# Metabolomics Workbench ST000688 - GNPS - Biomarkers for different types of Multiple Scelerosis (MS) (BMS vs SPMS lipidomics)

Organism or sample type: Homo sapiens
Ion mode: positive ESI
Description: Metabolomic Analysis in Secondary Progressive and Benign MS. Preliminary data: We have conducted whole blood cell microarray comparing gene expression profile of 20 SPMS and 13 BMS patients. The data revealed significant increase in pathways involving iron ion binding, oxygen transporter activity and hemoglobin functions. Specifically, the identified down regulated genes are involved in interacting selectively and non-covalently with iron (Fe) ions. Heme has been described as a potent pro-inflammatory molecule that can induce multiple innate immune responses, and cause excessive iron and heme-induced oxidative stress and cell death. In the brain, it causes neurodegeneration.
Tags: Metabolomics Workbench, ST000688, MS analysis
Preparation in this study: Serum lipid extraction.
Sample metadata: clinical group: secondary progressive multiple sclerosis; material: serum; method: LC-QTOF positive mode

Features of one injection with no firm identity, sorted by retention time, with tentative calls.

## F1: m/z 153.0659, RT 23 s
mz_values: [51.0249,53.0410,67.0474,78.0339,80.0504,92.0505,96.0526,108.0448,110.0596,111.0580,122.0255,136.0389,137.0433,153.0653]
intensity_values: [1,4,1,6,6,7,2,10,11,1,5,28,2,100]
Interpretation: Best ion formula, uncertain: C7H9N2O2+. The call may need more than this one scan. (p = 0.84).
Peaks: 78.0339: C5H4N+; 108.0448: C6H6NO+; 110.0596: C6H8NO+; 136.0389: C7H6NO2+; 153.0653: C7H9N2O2+ precursor
Structure candidates for C7H8N2O2 [M+H]+, most likely first: 0.48 N1-Methyl-2-pyridone-5-carboxamide, Cn1cc(C(N)=O)ccc1=O; 0.04 N1-Methyl-4-pyridone-3-carboxamide, Cn1ccc(=O)c(C(N)=O)c1; 0.48 other

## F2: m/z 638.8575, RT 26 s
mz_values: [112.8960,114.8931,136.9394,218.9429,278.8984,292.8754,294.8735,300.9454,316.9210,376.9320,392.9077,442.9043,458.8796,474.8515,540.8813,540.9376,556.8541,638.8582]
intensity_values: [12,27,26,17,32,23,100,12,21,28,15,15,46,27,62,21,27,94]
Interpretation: Reads as inorganic or metal-containing ion. (p = 0.80)

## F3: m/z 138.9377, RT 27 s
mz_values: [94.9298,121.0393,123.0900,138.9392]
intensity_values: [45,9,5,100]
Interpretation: Ion formula C4HClNaS+; adduct and structure open.
